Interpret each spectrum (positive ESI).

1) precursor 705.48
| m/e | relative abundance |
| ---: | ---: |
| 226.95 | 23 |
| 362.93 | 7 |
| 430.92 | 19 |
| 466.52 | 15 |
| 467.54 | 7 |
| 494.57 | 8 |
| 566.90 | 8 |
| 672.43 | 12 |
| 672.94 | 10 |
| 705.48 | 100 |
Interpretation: Ion formula probably C38H65N4O8+. This ion alone may not settle the call. It comes off at 442 s.

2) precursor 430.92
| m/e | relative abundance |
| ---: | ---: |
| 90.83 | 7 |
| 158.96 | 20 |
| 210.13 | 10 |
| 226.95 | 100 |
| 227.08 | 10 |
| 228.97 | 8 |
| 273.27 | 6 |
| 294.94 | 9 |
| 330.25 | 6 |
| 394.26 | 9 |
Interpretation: Reads as inorganic or metal-containing ion. This scan alone may not settle the call. It comes off at 473 s.

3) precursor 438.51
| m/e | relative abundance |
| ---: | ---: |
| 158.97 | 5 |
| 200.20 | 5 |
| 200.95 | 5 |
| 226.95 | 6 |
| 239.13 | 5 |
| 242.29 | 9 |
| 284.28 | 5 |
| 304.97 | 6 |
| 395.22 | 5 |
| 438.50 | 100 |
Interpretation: Ion formula probably C30H64N+. This scan alone may not settle the call. It comes off at 589 s.

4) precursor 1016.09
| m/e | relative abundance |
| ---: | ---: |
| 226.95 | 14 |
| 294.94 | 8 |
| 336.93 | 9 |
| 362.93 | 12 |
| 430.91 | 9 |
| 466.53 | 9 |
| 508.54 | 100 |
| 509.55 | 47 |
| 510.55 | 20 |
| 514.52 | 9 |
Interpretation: Ion formula probably C68H139N2O2+. This ion alone may not settle the call. It comes off at 731 s.

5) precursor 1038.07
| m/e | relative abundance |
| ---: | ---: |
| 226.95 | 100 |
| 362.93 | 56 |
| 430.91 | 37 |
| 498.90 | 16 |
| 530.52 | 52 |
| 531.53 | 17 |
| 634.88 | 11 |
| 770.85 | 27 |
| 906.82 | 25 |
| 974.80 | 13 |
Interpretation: Ion formula probably C68H138N2NaO2+. This ion alone may not settle the call. It comes off at 737 s.

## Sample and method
Organism or sample type: Cyanobacteria
MS platform: maXis
Preparation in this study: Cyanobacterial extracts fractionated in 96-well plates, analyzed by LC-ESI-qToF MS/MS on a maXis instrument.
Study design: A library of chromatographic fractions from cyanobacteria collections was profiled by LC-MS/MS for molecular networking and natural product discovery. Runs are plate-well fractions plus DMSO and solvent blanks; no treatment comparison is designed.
Sample metadata: method: LC-ESI-qToF MS/MS, maXis
Data set: Cyanobacteria
MassIVE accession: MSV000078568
